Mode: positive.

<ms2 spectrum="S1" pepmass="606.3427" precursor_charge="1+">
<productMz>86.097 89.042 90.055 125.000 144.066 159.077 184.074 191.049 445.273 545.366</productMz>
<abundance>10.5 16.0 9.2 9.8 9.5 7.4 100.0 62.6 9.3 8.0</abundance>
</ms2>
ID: By mass alone: 159.077 C6H11N2O3+, 144.066 C6H10NO3+, 90.055 C3H8NO2+, 86.097 C5H12N+. Observed at 512 s.

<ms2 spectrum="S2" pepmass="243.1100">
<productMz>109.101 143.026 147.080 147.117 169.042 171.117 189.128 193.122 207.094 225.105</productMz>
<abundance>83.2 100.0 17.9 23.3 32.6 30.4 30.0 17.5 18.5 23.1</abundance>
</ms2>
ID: By mass alone: 147.117 C11H15+, 109.101 C8H13+. Observed at 496 s.

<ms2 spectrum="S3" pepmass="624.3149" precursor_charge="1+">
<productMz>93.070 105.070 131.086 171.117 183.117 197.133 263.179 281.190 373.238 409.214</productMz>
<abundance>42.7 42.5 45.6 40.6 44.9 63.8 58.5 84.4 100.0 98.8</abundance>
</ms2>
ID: By mass alone: 171.117 C13H15+, 131.086 C10H11+, 105.070 C8H9+, 93.070 C7H9+. Observed at 515 s.

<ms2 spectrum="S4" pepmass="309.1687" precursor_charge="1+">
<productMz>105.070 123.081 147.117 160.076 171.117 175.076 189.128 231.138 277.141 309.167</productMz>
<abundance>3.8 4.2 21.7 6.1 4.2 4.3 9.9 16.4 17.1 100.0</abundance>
<ion>"C8H9+" "C8H11O+" "C11H15+" "" "C13H15+" "" "C13H17O+" "C15H19O2+" "C14H22NaO4+" "C15H26NaO5+ precursor"</ion>
</ms2>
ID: Tentative composition C15H26NaO5+. Observed at 498 s.

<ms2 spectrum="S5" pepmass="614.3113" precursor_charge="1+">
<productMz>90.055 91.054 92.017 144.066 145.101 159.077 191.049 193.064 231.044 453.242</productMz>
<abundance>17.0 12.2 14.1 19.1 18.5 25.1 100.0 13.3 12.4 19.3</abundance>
<ion>"C3H8NO2+" "C7H7+" "C2H6NOS+" "C6H10NO3+" "C11H13+" "C6H11N2O3+" "" "" "" "C23H37N2O5S+"</ion>
</ms2>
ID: Tentative composition C29H48N3O9S+. Observed at 501 s.

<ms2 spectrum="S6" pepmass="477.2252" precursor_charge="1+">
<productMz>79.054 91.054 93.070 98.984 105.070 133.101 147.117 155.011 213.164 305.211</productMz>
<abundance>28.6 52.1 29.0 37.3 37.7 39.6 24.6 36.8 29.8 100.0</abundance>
<ion>"C6H7+" "C7H7+" "C7H9+" "H4O4P+" "C8H9+" "C10H13+" "C11H15+" "C3H8O5P+" "C16H21+" "C19H29O3+"</ion>
</ms2>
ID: Likely the lipid LPG 16:4 (C22H37O9P, [M+H]+). Observed at 527 s.

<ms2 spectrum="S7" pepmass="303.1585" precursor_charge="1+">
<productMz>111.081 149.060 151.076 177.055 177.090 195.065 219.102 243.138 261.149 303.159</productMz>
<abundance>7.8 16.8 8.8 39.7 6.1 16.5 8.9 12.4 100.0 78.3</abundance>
<ion>"C7H11O+" "C9H9O2+" "C9H11O2+" "C10H9O3+" "C11H13O2+" "C10H11O4+" "C13H15O3+" "C16H19O2+" "C16H21O3+" "C18H23O4+ precursor"</ion>
</ms2>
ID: Tentative composition C18H23O4+. This scan alone may not settle the call. Observed at 515 s.

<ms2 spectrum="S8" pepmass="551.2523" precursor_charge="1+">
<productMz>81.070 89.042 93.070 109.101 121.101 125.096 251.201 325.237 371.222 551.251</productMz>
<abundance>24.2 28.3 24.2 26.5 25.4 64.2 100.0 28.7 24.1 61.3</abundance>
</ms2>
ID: By mass alone: 125.096 C8H13O+, 121.101 C9H13+, 109.101 C8H13+, 93.070 C7H9+, 81.070 C6H9+. Formula candidates: C25H43O11S+, score 0.14. Observed at 492 s.

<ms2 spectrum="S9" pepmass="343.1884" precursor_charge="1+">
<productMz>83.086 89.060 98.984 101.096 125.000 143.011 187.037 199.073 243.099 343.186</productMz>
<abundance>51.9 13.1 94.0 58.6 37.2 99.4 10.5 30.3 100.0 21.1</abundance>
<ion>"C6H11+" "C4H9O2+" "H4O4P+" "C6H13O+" "C2H6O4P+" "C2H8O5P+" "C4H12O6P+" "C6H16O5P+" "C8H20O6P+" "C14H32O7P+ precursor"</ion>
</ms2>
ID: Tentatively bis(2-butoxyethyl) 2-hydroxyethyl phosphate, CCCCOCCOP(=O)(OCCO)OCCOCCCC (C14H31O7P, [M+H]+). Observed at 492 s.
Chance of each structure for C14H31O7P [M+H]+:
- bis(2-butoxyethyl) 2-hydroxyethyl phosphate, CCCCOCCOP(=O)(OCCO)OCCOCCCC: 0.62
- CCCCOCCOCCOP(=O)(O)OCCOCCCC (in silico): 0.05
- something else: 0.33

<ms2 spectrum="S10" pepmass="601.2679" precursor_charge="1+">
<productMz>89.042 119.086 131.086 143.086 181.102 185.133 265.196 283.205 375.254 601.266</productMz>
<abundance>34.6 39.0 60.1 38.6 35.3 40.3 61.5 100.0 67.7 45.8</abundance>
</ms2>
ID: Formula candidates: C29H45O11S+, score 0.62. If right, neutral C29H44O11S, [M+H]+. If C29H45O11S+: fragments: 375.254 C23H35O4+, 283.205 C20H27O+, 265.196 C20H25+, 185.133 C14H17+, 181.102 C14H13+, 143.086 C11H11+, 131.086 C10H11+, 119.086 C9H11+, 89.042 C4H9S+. Observed at 500 s.

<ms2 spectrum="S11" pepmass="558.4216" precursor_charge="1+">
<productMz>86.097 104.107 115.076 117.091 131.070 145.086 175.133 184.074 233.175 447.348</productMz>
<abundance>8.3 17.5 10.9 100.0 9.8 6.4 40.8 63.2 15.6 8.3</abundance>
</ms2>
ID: By mass alone: 145.086 C7H13O3+, 131.070 C6H11O3+, 117.091 C6H13O2+, 115.076 C6H11O2+, 104.107 C5H14NO+, 86.097 C5H12N+. Commonly read as 104.107 (choline), though other structures fit. Observed at 507 s.

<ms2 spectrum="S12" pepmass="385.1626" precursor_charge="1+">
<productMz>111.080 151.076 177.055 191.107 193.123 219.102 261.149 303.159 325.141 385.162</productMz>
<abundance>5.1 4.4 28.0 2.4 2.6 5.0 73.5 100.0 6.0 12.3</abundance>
<ion>"C7H11O+" "C9H11O2+" "C10H9O3+" "" "" "C13H15O3+" "C16H21O3+" "C18H23O4+" "C18H22NaO4+" "C20H26NaO6+ precursor"</ion>
</ms2>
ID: Likely formula C20H26O6 ([M+Na]+, ion C20H26NaO6+). Observed at 494 s.

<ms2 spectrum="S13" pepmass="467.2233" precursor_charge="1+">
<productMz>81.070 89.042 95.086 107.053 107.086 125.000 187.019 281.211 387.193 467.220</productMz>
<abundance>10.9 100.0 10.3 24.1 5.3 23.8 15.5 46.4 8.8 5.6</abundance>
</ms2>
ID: By mass alone: 107.086 C8H11+, 95.086 C7H11+, 81.070 C6H9+. Formula candidates: C26H36NaO4S+, score 0.10. Observed at 518 s.

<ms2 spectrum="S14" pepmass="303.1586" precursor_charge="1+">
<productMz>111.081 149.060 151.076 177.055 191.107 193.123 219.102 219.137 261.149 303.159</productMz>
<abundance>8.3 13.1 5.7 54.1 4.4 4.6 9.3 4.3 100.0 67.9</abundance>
<ion>"C7H11O+" "C9H9O2+" "C9H11O2+" "C10H9O3+" "C12H15O2+" "C12H17O2+" "C13H15O3+" "C14H19O2+" "C16H21O3+" "C18H23O4+ precursor"</ion>
</ms2>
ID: Tentative composition C18H23O4+. This scan alone may not settle the call. Observed at 494 s.

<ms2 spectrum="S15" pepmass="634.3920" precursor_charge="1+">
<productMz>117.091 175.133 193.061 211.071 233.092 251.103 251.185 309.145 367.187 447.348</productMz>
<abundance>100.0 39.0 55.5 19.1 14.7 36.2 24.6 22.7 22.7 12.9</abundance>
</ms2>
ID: By mass alone: 117.091 C6H13O2+. Observed at 512 s.

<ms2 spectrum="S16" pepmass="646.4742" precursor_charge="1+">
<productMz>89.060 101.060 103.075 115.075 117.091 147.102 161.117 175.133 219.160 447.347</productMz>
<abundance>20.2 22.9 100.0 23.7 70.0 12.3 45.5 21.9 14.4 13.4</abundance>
<ion>"C4H9O2+" "C5H9O2+" "C5H11O2+" "C6H11O2+" "C6H13O2+" "C7H15O3+" "C8H17O3+" "C9H19O3+" "C11H23O4+" ""</ion>
</ms2>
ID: Likely formula C31H64O12 ([M+NH4]+, ion C31H68NO12+). Observed at 502 s.

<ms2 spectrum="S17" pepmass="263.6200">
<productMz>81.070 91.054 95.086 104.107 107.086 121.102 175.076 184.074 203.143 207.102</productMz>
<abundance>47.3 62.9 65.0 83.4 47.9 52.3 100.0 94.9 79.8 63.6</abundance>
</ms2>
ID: No confident match or formula. Observed at 526 s.

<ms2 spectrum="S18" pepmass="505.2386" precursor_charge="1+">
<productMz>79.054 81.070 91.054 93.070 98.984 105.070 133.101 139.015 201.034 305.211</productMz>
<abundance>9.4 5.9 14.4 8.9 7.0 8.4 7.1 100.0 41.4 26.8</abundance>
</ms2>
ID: By mass alone: 133.101 C10H13+, 105.070 C8H9+, 93.070 C7H9+, 91.054 C7H7+, 81.070 C6H9+, 79.054 C6H7+. Observed at 511 s.

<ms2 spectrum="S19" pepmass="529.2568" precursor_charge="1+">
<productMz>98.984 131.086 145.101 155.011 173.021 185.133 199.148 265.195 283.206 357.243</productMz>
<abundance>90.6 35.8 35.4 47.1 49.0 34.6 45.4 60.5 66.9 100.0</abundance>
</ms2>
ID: By mass alone: 145.101 C11H13+, 131.086 C10H11+. Formula candidates: C26H42O9P+, score 0.36. Observed at 520 s.

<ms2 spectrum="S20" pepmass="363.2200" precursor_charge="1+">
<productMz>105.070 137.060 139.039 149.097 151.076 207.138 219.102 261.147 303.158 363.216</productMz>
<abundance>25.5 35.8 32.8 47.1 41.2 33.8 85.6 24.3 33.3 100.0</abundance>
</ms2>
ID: By mass alone: 151.076 C9H11O2+, 149.097 C10H13O+, 139.039 C7H7O3+, 137.060 C8H9O2+, 105.070 C8H9+. Observed at 523 s.

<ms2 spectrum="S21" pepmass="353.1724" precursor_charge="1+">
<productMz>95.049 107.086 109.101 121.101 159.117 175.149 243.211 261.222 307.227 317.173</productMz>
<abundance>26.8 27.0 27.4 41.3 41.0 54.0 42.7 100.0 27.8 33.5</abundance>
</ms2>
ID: By mass alone: 159.117 C12H15+, 121.101 C9H13+, 109.101 C8H13+, 107.086 C8H11+, 95.049 C6H7O+. Observed at 517 s.

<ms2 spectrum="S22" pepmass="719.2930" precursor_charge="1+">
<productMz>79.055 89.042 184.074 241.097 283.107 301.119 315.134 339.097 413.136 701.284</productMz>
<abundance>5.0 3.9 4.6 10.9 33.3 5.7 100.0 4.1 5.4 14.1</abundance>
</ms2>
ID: Losses from the precursor: H2O to 701.284. Formula candidates: C40H44N2NaO9+, score 0.57. If right, neutral C40H44N2O9, [M+Na]+. If C40H44N2NaO9+: fragment formulas: 701.284 C40H42N2NaO8+, 339.097 C18H15N2O5+, 315.134 C17H19N2O4+, 301.119 C16H17N2O4+, 283.107 C16H15N2O3+, 241.097 C14H13N2O2+, 184.074 C10H11NNaO+, 79.055 C6H7+. Observed at 499 s.

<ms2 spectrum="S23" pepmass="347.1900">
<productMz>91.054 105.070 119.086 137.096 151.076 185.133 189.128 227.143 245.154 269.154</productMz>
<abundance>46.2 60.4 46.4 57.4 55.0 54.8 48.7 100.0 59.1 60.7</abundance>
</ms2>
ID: By mass alone: 137.096 C9H13O+, 119.086 C9H11+, 105.070 C8H9+, 91.054 C7H7+. Commonly read as 91.054 (benzyl or tropylium), though other structures fit. Observed at 492 s.

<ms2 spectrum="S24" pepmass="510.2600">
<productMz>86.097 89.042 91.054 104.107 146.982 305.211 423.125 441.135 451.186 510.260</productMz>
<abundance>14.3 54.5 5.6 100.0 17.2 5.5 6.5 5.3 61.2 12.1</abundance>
<ion>"C5H12N+" "" "C7H7+" "C5H14NO+" "C2H5NaO4P+" "C19H29O3+" "" "" "C21H33NaO7P+" "C24H42NNaO7P+ precursor"</ion>
</ms2>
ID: Likely the lipid LPC 16:4 (C24H42NO7P, [M+Na]+). Observed at 525 s.

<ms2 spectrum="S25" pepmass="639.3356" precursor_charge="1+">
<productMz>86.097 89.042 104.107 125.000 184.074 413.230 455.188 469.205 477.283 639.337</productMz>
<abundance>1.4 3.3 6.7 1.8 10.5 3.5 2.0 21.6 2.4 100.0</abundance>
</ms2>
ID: Losses from the precursor: C6H10O5 to 477.283. By mass alone: 104.107 C5H14NO+, 86.097 C5H12N+. Commonly read as 104.107 (choline), though other structures fit. Observed at 527 s.

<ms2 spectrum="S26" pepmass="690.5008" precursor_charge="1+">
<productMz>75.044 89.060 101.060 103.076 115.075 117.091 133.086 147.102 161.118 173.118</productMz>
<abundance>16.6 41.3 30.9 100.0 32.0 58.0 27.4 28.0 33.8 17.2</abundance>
<ion>"C3H7O2+" "C4H9O2+" "C5H9O2+" "C5H11O2+" "C6H11O2+" "C6H13O2+" "C6H13O3+" "C7H15O3+" "C8H17O3+" "C9H17O3+"</ion>
</ms2>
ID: Likely formula C33H68O13 ([M+NH4]+, ion C33H72NO13+). Observed at 501 s.

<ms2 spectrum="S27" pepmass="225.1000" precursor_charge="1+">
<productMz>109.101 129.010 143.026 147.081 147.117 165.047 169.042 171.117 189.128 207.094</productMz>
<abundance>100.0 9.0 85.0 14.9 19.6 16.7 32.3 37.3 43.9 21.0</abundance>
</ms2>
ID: By mass alone: 109.101 C8H13+. Observed at 496 s.

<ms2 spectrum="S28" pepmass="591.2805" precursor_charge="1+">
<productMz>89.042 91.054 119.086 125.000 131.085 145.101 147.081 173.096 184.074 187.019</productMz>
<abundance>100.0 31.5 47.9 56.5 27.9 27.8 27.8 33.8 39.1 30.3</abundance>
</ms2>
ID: By mass alone: 145.101 C11H13+, 131.085 C10H11+, 119.086 C9H11+, 91.054 C7H7+. Commonly read as 91.054 (benzyl or tropylium), though other structures fit. Observed at 495 s.

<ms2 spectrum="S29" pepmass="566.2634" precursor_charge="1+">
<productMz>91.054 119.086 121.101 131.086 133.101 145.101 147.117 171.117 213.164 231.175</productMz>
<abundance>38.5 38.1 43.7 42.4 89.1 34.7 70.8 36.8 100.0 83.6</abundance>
<ion>"C7H7+" "C9H11+" "C9H13+" "C10H11+" "C10H13+" "C11H13+" "C11H15+" "C13H15+" "C16H21+" "C16H23O+"</ion>
</ms2>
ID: A weak lead: SQMG 16:4, C25H40O11S, [M+NH4]+. Observed at 513 s.

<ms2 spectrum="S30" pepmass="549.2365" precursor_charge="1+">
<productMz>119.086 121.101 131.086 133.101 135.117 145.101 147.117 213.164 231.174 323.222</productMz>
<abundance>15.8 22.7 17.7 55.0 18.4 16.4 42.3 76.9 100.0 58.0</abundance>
<ion>"C9H11+" "C9H13+" "C10H11+" "C10H13+" "C10H15+" "C11H13+" "C11H15+" "C16H21+" "C16H23O+" "C19H31O4+"</ion>
</ms2>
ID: A weak lead: SQMG 16:4, C25H40O11S, [M+H]+. Observed at 513 s.

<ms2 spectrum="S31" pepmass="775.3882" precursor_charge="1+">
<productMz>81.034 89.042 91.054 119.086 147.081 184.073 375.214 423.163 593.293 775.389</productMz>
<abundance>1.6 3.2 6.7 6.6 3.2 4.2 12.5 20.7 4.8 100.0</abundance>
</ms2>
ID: By mass alone: 119.086 C9H11+, 91.054 C7H7+, 81.034 C5H5O+. Commonly read as 91.054 (benzyl or tropylium), though other structures fit. Observed at 508 s.

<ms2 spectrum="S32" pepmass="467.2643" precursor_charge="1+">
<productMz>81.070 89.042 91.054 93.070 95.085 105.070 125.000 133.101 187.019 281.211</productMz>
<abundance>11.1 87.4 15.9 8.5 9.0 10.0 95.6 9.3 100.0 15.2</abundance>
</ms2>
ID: Tentative composition C25H39O8+. This scan alone may not settle the call. Some main peaks are unassigned, so the spectrum may be mixed. Observed at 503 s.

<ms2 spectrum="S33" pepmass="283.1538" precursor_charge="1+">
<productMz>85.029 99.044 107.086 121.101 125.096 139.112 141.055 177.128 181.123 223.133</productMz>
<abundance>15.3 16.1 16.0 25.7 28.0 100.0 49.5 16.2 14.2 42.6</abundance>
<ion>"C4H5O2+" "C5H7O2+" "C8H11+" "C9H13+" "C8H13O+" "C9H15O+" "C7H9O3+" "C12H17O+" "C11H17O2+" "C13H19O3+"</ion>
</ms2>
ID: Likely formula C15H22O5 ([M+H]+, ion C15H23O5+). Observed at 494 s.

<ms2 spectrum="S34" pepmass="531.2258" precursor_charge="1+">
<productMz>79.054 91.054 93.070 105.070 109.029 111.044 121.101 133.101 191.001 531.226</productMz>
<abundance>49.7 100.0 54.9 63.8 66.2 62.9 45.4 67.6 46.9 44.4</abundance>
<ion>"C6H7+" "C7H7+" "C7H9+" "C8H9+" "C6H5O2+" "C6H7O2+" "C9H13+" "C10H13+" "C6H7O5S+" "C25H39O10S+ precursor"</ion>
</ms2>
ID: Tentative composition C25H39O10S+. This ion alone may not settle the call. Observed at 514 s.

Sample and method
Sample origin: Pseudo-nitzschia delicatissima
MS platform: Q-Exactive
Sample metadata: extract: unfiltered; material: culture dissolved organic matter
Dataset: Pseudonitzschia Metabolomes
Keywords: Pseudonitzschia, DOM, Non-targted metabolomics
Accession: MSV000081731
